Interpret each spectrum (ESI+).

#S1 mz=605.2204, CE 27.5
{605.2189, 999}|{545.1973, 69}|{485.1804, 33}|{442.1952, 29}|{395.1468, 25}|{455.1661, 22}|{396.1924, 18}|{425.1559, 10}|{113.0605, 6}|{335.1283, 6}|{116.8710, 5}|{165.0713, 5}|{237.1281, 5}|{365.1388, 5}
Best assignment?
C28H38NaO13+; most likely C28H38O13 as [M+Na]+. No structure assigned.

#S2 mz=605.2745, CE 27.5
{131.0491, 999} C9H7O+|{295.1331, 917} C19H19O3+|{267.1373, 438} C18H19O2+|{197.0960, 326} C14H13O+|{295.1673, 233}|{103.0543, 232} C8H7+|{169.1008, 137} C13H13+|{277.1595, 114} C20H21O+|{207.1163, 113} C16H15+|{296.1059, 108}|{220.1252, 102} C17H16+•|{324.1338, 101}|{265.1218, 99} C18H17O2+|{235.1485, 94} C18H19+
Identity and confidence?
Best ion formula, uncertain: C35H41O9+. Estimated probability 0.64.

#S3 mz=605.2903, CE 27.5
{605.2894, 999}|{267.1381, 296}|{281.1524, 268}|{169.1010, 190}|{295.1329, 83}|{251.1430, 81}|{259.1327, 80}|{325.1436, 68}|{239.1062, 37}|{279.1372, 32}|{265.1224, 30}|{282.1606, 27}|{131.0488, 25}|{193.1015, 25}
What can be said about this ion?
By mass alone: 169.1010 C13H13+, 131.0488 C9H7O+.

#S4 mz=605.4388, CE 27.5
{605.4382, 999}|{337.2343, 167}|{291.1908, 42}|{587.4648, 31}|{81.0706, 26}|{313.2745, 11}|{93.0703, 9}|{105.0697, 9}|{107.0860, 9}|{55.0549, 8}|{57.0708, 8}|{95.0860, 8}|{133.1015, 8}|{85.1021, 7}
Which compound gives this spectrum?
By mass alone: 107.0860 C8H11+, 105.0697 C8H9+, 93.0703 C7H9+. Formula candidates: C34H62NaO7+, score 0.08.

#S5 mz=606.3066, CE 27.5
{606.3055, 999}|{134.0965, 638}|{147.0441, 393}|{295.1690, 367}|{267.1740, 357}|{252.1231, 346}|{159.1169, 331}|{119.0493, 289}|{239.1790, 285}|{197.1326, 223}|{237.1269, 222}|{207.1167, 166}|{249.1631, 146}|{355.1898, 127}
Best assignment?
Formula candidates: C35H44NO8+, score 0.69. Top candidate: [M+H]+ of C35H43NO8. Assuming C35H44NO8+: assigned ions: 355.1898 C22H27O4+, 295.1690 C20H23O2+, 267.1740 C19H23O+, 252.1231 C13H18NO4+, 249.1631 C19H21+, 239.1790 C18H23+, 237.1269 C17H17O+, 207.1167 C16H15+, 197.1326 C15H17+, 159.1169 C12H15+, 147.0441 C9H7O2+, 134.0965 C9H12N+, 119.0493 C8H7O+.

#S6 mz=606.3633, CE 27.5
{133.1012, 999} C10H13+|{265.1949, 961} C20H25+|{145.1011, 733} C11H13+|{119.0857, 507} C9H11+|{209.1321, 291} C16H17+|{223.1481, 270} C17H19+|{385.2375, 258} C24H33O4+|{93.0703, 236} C7H9+|{105.0703, 227} C8H9+|{195.1171, 217} C15H15+|{107.0859, 184} C8H11+|{163.1118, 183} C11H15O+|{95.0859, 157} C7H11+|{171.1166, 156} C13H15+
What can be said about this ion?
Best ion formula, uncertain: C33H52NO9+. Estimated probability 0.83.

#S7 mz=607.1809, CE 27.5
{287.0911, 999} C16H15O5+|{119.0494, 703} C8H7O+|{147.0439, 666} C9H7O2+|{107.0495, 480} C7H7O+|{245.0807, 470} C14H13O4+|{181.0497, 298} C9H9O4+|{241.0858, 211} C15H13O3+|{269.0806, 204} C16H13O4+|{165.0545, 196} C9H9O3+|{303.0863, 191} C16H15O6+|{439.1392, 154} C24H23O8+|{205.0497, 122} C11H9O4+|{163.0390, 110} C9H7O3+|{153.0547, 107} C8H9O3+
Best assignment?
C32H31O12+; most likely C32H30O12 as [M+H]+. No structure assigned. Estimated probability 0.85.

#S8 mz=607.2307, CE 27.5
{367.1308, 999} C19H24ClO5+|{105.0340, 732} C7H5O+|{589.2706, 336}|{347.1408, 248} C20H24ClO3+|{199.1119, 213} C14H15O+|{394.1740, 200}|{365.1518, 171} C20H26ClO4+|{329.1301, 144} C20H22ClO2+|{173.0966, 136} C12H13O+|{225.1272, 133} C16H17O+|{211.1120, 126} C15H15O+|{212.1203, 122} C15H16O+•|{450.1675, 122}|{85.0766, 116}
Which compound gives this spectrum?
Best ion formula, uncertain: C31H40ClO10+. Estimated probability 0.58.
Possible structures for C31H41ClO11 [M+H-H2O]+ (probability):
  18% CC(=O)OC1CC(O)C(O)(CCl)C2C(OC(C)=O)C3(C(C)(C)O)CC(O)C(C)=C3C(O)C(OC(=O)c3ccccc3)C12C
  82% something else

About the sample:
Source given for the study: Taxus wallichiana var. chinensis
Acquired on: Q Exactive
Data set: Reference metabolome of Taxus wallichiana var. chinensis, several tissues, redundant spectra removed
